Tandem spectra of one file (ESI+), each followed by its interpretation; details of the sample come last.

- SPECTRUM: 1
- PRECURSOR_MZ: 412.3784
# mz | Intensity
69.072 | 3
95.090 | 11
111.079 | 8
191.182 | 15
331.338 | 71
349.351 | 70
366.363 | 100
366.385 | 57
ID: The ion is C25H50NO3+. This scan alone may not settle the call. Much of the strong signal is not assigned to this ion. RT 35.5 min.

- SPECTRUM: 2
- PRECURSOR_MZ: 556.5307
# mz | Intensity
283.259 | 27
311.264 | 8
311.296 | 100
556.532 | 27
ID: Ion C34H70NO4+, likely [M+NH4]+ of C34H66O4; structure open. Likely class: Fatty Acyls. RT 35.4 min.
Structure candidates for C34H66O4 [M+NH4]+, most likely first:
10-octanoyloxyoctadecyl octanoate, CCCCCCCCC(CCCCCCCCCOC(=O)CCCCCCC)OC(=O)CCCCCCC 0.04
3-tetradecanoyloxybutyl hexadecanoate, CCCCCCCCCCCCCCCC(=O)OCCC(C)OC(=O)CCCCCCCCCCCCC 0.04
1-O-pentadecan-7-yl 4-O-pentadecan-8-yl butanedioate, CCCCCCCCC(CCCCCC)OC(=O)CCC(=O)OC(CCCCCCC)CCCCCCC 0.03
not listed 0.89
Peak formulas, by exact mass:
m/z 556.532 C34H70NO4+ precursor
m/z 311.296 C20H39O2+

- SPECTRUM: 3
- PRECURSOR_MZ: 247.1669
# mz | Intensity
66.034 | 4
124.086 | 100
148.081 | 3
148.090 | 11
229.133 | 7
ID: Tentative composition C12H19N6+. This scan alone may not settle the call. RT 36.1 min.
Peak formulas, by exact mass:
m/z 124.086 C6H10N3+ loss of C6H9N3

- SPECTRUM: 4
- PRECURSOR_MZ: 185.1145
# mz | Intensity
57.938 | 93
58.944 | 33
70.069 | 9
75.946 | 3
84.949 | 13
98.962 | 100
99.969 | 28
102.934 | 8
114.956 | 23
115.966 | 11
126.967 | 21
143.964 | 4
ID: Likely inorganic or metal-containing ion. RT 36.1 min.

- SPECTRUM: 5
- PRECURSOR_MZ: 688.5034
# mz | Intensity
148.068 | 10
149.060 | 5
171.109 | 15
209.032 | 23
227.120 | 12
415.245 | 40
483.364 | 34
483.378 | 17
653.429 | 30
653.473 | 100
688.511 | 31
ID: Tentative composition C37H70NO10+. This scan alone may not settle the call. RT 35.5 min.

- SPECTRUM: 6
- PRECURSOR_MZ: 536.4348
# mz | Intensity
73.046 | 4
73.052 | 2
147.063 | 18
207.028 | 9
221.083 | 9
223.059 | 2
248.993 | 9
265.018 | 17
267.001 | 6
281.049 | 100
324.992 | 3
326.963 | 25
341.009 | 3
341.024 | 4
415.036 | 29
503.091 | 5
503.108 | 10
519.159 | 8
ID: Likely siloxane background ion. RT 35.1 min.

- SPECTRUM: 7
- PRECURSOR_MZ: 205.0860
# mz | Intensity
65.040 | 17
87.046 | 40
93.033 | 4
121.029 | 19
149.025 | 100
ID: The ion is C12H13O3+. This scan alone may not settle the call. RT 36.1 min.

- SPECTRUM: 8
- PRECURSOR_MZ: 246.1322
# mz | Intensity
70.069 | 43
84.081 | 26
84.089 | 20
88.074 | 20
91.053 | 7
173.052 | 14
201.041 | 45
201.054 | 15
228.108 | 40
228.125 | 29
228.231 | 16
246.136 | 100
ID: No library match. Formula: undetermined. Neutral losses: C6H10O5 to 84.081. Low-mass fragments fit 84.081 C5H10N+. RT 36.1 min.

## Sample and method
Source given for the study: vinegar
Instrument: Agilent 5977B,  TripleTOF5600
Sample metadata: material: commercial vinegar
Study: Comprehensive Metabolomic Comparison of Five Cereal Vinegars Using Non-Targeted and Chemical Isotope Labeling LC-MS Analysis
Tags: GC-MS, LC-MS
